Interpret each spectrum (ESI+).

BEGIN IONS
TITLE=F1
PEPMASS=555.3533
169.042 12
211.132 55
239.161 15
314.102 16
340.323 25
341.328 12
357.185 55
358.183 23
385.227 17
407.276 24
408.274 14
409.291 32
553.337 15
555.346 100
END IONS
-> Best ion formula, uncertain: C28H52NaO9+. A better scan would help confirm this. Observed at 5.7 min.

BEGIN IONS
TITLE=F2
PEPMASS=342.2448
146.059 9 C9H8NO+
159.073 10
172.074 29 C11H10NO+
176.069 7 C10H10NO2+
184.077 8 C12H10NO+
185.078 11
186.089 12
188.069 10 C11H10NO2+
198.092 13 C13H12NO+
206.028 6
240.224 9
324.234 15 C22H30NO+
340.248 8
342.243 100 precursor
END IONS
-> Best ion formula, uncertain: C22H32NO2+. Observed at 5.3 min.
Possible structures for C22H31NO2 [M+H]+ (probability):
  12-(8-methoxyquinolin-2-yl)dodec-1-en-1-ol, COc1cccc2ccc(CCCCCCCCCCC=CO)nc12 14%
  C=CC(CC)C(CC)CC(C)C(O)c1cncc2ccc(OC)cc12 5%
  9-[8-(cyclopropylmethoxy)quinolin-2-yl]nonan-1-ol, OCCCCCCCCCc1ccc2cccc(OCC3CC3)c2n1 3%
  none of these 78%

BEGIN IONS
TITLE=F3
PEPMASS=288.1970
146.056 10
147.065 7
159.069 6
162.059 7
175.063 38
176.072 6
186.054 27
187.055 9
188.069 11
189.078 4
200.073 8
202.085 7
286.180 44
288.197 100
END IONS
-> The ion is C18H26NO2+. Observed at 5.8 min.

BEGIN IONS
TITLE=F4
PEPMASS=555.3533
187.054 17
211.132 44
239.161 20 C12H24NaO3+
260.170 13
313.099 12
339.176 11 C16H28NaO6+
340.327 10
357.186 30 C16H30NaO7+
358.193 11
385.230 10
409.290 47 C22H42NaO5+
410.294 16
411.212 11
555.347 100 precursor
END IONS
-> Tentatively CCCCCCCCCC(CC(=O)O)OC(=O)CC(CCCCCCC)OC1OC(C)C(O)C(O)C1O or a related isomer (C28H52O9, [M+Na]+). Class: Fatty Acyls. A better scan would help confirm this. Observed at 5.8 min.
Possible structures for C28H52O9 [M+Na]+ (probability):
  CCCCCCCCCC(CC(=O)O)OC(=O)CC(CCCCCCC)OC1OC(C)C(O)C(O)C1O 40%
  CCCCCCCCCC(CC(=O)OC(CCCCCCC)CC(=O)O)OC1OC(C)C(O)C(O)C1O 10%
  none of these 50%

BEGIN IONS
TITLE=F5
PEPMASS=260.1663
106.035 4
146.060 7 C9H8NO+
147.066 17
159.057 4
160.069 4
162.051 4
167.055 4
175.064 38
176.069 4
186.084 6
188.062 13
189.077 8
200.098 4
260.164 100 precursor
END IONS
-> [M+H]+ of C16H21NO2; best candidate, uncertain: 2-heptyl-3-hydroxy-4(1H)-Quinolone, CCCCCCCc1nc2ccccc2c(O)c1O. Class: Quinolines and derivatives. Observed at 5.6 min.
Possible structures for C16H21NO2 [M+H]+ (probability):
  2-heptyl-3-hydroxy-4(1H)-Quinolone, CCCCCCCc1nc2ccccc2c(O)c1O 58%
  none of these 42%

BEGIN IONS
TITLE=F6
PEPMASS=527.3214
85.029 8 C4H5O2+
93.062 9
187.053 9
203.101 7
211.130 96 C10H20NaO3+
212.132 21
268.168 8
287.107 9
329.158 8
357.183 71
358.191 13
381.258 100 C20H38NaO5+
382.267 25
415.240 7
END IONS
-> Likely Rha-C10-C10, CCCCCCCC(CC(=O)O)OC(=O)CC(CCCCCCC)OC1OC(C)C(O)C(O)C1O or a close isomer (C26H48O9, [M+Na]+). Class: Fatty Acyls. Observed at 5.3 min.
Possible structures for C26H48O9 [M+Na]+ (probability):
  Rha-C10-C10, CCCCCCCC(CC(=O)O)OC(=O)CC(CCCCCCC)OC1OC(C)C(O)C(O)C1O 78%
  none of these 22%

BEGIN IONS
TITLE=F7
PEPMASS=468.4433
102.088 18
165.083 7
254.282 8 C17H36N+
288.194 7
289.190 8
311.294 36 C20H39O2+
312.314 8
313.145 8
328.318 24 C20H42NO2+
330.362 8
368.349 100 C23H46NO2+
369.354 24
389.254 6
468.446 19 precursor
END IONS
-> Tentatively CCCCCCCCCCCCCCCCCC(=O)OCCN1C(C)(C)CC(O)CC1(C)C or a related isomer (C29H57NO3, [M+H]+). Observed at 5.7 min.
Possible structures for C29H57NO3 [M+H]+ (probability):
  CCCCCCCCCCCCCCCCCC(=O)OCCN1C(C)(C)CC(O)CC1(C)C 66%
  none of these 34%

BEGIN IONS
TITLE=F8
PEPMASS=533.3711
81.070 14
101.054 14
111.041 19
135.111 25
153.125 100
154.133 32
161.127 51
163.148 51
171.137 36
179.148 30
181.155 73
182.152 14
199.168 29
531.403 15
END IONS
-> Ion C28H53O9+, likely [M+H]+ of C28H52O9; structure open. Much of the strong signal is not assigned to this ion. Observed at 5.5 min.

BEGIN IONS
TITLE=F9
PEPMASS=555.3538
211.134 45 C12H19O3+
212.133 13
239.159 27 C12H24NaO3+
245.037 9
270.186 11
283.264 17 C18H35O2+
284.198 10
340.326 22
357.188 60
385.221 14
409.292 52 C22H42NaO5+
411.205 41
413.222 10
555.351 100 precursor
END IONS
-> Ion C28H52NaO9+, likely [M+Na]+ of C28H52O9; structure open. A better scan would help confirm this. Observed at 5.8 min.
Possible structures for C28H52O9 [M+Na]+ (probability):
  CCCCCCCCCC(CC(=O)O)OC(=O)CC(CCCCCCC)OC1OC(C)C(O)C(O)C1O 30%
  CCCCCCCCCC(CC(=O)OC(CCCCCCC)CC(=O)O)OC1OC(C)C(O)C(O)C1O 10%
  none of these 60%

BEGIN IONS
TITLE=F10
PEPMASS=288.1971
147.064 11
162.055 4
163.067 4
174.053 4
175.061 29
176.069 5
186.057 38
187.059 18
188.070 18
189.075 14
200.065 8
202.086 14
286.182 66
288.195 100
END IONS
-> The ion is C18H26NO2+. Observed at 5.6 min.

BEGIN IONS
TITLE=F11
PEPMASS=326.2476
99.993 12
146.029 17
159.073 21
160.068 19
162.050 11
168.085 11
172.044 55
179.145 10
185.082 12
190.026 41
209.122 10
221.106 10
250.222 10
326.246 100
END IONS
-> Best ion formula, uncertain: C22H32NO+. A better scan would help confirm this. Much of the strong signal is not assigned to this ion. Observed at 5.6 min.

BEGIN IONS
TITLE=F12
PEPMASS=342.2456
144.044 4 C9H6NO+
159.067 26
160.077 6 C10H10NO+
172.075 23 C11H10NO+
175.061 8
176.066 5
184.067 5
186.090 8 C12H12NO+
188.070 6 C11H10NO2+
200.105 6 C13H14NO+
244.134 8 C15H18NO2+
324.230 6 C22H30NO+
325.226 5
342.243 100 precursor
END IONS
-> Best ion formula, uncertain: C22H32NO2+. Observed at 5.3 min.

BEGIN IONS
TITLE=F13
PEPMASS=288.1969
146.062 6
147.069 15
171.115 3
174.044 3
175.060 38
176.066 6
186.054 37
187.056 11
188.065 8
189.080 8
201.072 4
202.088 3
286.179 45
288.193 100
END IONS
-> The ion is C18H26NO2+. Observed at 5.3 min.

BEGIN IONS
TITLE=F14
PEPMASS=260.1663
132.083 4
133.052 4
146.057 3
147.066 16
147.124 3
159.062 8
160.064 4
175.061 54
176.062 6
186.059 7
188.069 18 C11H10NO2+
189.071 8
258.151 9
260.164 100 precursor
END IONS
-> [M+H]+ of C16H21NO2; best candidate, uncertain: 2-heptyl-3-hydroxy-4(1H)-Quinolone, CCCCCCCc1nc2ccccc2c(O)c1O. Class: Quinolines and derivatives. Observed at 5.3 min.
Possible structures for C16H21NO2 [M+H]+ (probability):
  2-heptyl-3-hydroxy-4(1H)-Quinolone, CCCCCCCc1nc2ccccc2c(O)c1O 59%
  2-heptan-2-yl-3-hydroxy-1H-quinolin-4-one, CCCCCC(C)c1[nH]c2ccccc2c(=O)c1O 5%
  none of these 36%

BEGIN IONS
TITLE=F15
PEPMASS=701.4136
169.045 14 C6H10NaO4+
199.160 10
253.134 9
265.242 11
315.106 40
316.106 18
333.106 12
347.231 9
409.289 100 C22H42NaO5+
410.294 26
503.240 11
555.348 25 C28H52NaO9+
556.360 11
701.409 94 precursor
END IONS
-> Best ion formula, uncertain: C34H62NaO13+. A better scan would help confirm this. Observed at 5.4 min.

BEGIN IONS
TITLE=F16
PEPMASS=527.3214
169.044 8
187.050 8
201.009 4
211.131 43
263.050 9
272.149 4
287.117 8
357.189 36
358.190 7
381.260 52 C20H38NaO5+
382.249 5
409.183 6
428.186 6
527.317 100 precursor
END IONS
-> Tentatively Rha-C10-C10, CCCCCCCC(CC(=O)O)OC(=O)CC(CCCCCCC)OC1OC(C)C(O)C(O)C1O or a related isomer (C26H48O9, [M+Na]+). Observed at 5.3 min.
Possible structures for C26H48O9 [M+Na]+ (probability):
  Rha-C10-C10, CCCCCCCC(CC(=O)O)OC(=O)CC(CCCCCCC)OC1OC(C)C(O)C(O)C1O 65%
  CC1OC(OCCCCCCCCCC(=O)OCCCCCCCCCC(=O)O)C(O)C(O)C1O 3%
  none of these 32%

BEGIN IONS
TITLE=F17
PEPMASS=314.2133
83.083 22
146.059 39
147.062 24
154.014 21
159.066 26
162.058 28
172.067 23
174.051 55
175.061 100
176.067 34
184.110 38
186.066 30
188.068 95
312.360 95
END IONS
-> Best ion formula, uncertain: C20H28NO2+. Observed at 5.4 min.

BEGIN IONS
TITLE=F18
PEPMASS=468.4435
95.084 6 C7H11+
102.088 5
137.119 5
311.294 43 C20H39O2+
312.296 11
328.319 23 C20H42NO2+
354.107 4
368.351 100 C23H46NO2+
369.355 24
370.348 9 C26H44N+
394.364 4 C25H48NO2+
442.174 6
450.428 5 C29H56NO2+
468.442 27 precursor
END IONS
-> Tentatively CCCCCCCCCCCCCCCCCC(=O)OCCN1C(C)(C)CC(O)CC1(C)C or a related isomer (C29H57NO3, [M+H]+). Class: Fatty Acyls. Observed at 5.7 min.
Possible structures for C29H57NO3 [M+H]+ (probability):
  CCCCCCCCCCCCCCCCCC(=O)OCCN1C(C)(C)CC(O)CC1(C)C 60%
  none of these 40%

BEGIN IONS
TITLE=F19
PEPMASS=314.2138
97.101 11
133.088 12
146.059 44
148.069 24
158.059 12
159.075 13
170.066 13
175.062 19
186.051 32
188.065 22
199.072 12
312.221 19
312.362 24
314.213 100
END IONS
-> Best ion formula, uncertain: C20H28NO2+. A better scan would help confirm this. Observed at 5.6 min.

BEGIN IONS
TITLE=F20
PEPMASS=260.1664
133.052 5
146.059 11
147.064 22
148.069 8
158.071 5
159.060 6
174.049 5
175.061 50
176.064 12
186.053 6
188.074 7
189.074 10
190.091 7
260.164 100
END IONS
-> [M+H]+ of C16H21NO2; best candidate, uncertain: 2-heptyl-3-hydroxy-4(1H)-Quinolone, CCCCCCCc1nc2ccccc2c(O)c1O. Observed at 5.7 min.

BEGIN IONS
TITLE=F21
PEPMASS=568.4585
102.091 7 C5H12NO+
213.114 7
260.119 8
271.214 9
288.204 7
311.295 32 C20H39O2+
312.293 13 C19H38NO2+
368.351 100 C23H46NO2+
369.362 20
394.351 14
407.278 7
421.289 7
520.330 8
568.462 13 precursor
END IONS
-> Ion C33H62NO6+, likely [M+H]+ of C33H61NO6; structure open. Observed at 5.8 min.
Possible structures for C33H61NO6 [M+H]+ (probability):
  CCCCCCCCCCCCCCCCCC(=O)OCCN1C(C)(C)CC(OC(=O)CCC(=O)O)CC1(C)C (in silico) 21%
  none of these 79%

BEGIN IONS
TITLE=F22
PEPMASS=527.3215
136.113 6
169.048 14
187.058 12
211.128 33 C10H20NaO3+
212.135 7
260.160 8
263.109 7
357.190 53
358.192 15
359.190 6
381.259 78 C20H38NaO5+
382.269 17
410.177 6
527.315 100 precursor
END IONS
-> Likely Rha-C10-C10, CCCCCCCC(CC(=O)O)OC(=O)CC(CCCCCCC)OC1OC(C)C(O)C(O)C1O or a close isomer (C26H48O9, [M+Na]+). Class: Fatty Acyls. Observed at 5.4 min.
Possible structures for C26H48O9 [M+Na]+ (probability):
  Rha-C10-C10, CCCCCCCC(CC(=O)O)OC(=O)CC(CCCCCCC)OC1OC(C)C(O)C(O)C1O 77%
  none of these 23%

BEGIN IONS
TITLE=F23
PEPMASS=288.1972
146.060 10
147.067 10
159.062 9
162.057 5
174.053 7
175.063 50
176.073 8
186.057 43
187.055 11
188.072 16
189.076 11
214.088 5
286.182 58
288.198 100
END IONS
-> Likely calcium adduct ion: CaC17H30N+. Observed at 5.3 min.

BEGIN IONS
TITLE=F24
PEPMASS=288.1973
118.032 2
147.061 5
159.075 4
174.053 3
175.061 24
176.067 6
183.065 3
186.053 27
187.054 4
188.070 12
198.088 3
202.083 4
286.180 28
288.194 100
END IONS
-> Likely calcium adduct ion: CaC17H30N+. Observed at 5.6 min.

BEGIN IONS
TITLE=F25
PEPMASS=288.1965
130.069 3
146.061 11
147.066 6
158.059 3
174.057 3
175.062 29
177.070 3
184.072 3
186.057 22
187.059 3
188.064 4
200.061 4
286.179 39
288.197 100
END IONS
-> The ion is C18H26NO2+. Observed at 5.5 min.

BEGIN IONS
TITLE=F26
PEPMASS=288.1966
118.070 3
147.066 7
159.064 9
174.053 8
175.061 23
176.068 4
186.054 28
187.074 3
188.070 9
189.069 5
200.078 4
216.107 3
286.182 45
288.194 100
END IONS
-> Best ion formula, uncertain: C18H26NO2+. A better scan would help confirm this. Observed at 5.4 min.

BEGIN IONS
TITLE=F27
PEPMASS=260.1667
119.066 6
146.057 11
147.067 22
159.062 4
160.069 4
175.064 53
176.068 8
184.058 5
186.057 5
188.071 27 C11H10NO2+
201.090 4 C13H13O2+
244.090 5
258.153 7
260.168 100 precursor
END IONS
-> Ion C16H22NO2+, likely [M+H]+ of C16H21NO2; structure open. Observed at 5.8 min.
Possible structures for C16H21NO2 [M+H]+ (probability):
  2-heptyl-3-hydroxy-4(1H)-Quinolone, CCCCCCCc1nc2ccccc2c(O)c1O 24%
  none of these 76%

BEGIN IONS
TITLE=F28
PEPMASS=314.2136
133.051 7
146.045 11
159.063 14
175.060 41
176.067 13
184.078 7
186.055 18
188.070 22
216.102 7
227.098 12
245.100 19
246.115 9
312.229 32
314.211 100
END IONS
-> Best ion formula, uncertain: C20H28NO2+. Observed at 5.3 min.

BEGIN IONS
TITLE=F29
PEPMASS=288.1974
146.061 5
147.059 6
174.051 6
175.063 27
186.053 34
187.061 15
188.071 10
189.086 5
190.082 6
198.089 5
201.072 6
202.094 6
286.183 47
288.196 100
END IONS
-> The ion is C18H26NO2+. Observed at 5.7 min.

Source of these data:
Species: Pseudomonas aeruginosa
Acquired on: microTOF LC
Study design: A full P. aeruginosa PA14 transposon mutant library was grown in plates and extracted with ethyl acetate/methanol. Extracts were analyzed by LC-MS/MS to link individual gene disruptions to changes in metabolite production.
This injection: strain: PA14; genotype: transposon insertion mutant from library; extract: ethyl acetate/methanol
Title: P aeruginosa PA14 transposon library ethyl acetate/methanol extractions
